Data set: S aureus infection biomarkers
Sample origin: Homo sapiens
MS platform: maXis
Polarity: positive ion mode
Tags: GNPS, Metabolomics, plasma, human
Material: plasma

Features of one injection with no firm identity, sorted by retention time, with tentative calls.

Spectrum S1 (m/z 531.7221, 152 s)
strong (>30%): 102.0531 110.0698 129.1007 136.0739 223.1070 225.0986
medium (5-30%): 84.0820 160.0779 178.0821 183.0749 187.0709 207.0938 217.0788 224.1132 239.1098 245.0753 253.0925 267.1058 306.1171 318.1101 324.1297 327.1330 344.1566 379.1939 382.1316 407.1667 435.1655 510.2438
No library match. No formula scored well. Fragments with one fitting formula: 102.0531 C4H8NO2+, 84.0820 C5H10N+. Possible markers: 84.0820 (lysine or pipecolate immonium).

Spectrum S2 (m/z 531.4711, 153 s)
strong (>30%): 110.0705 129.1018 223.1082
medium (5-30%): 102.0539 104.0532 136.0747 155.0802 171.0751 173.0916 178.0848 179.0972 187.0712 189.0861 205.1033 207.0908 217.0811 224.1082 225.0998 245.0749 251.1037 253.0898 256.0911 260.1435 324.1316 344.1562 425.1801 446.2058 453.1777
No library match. Tentative formulas, best first: C30H63N2O5+ 0.12. Fragments with one fitting formula: 102.0539 C4H8NO2+.

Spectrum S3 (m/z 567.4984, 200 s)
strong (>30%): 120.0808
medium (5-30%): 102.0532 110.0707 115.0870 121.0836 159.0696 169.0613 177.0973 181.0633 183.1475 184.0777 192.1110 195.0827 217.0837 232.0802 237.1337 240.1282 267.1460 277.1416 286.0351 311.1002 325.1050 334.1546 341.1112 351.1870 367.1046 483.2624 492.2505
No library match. No formula scored well. Fragments with one fitting formula: 115.0870 C5H11N2O+, 102.0532 C4H8NO2+.
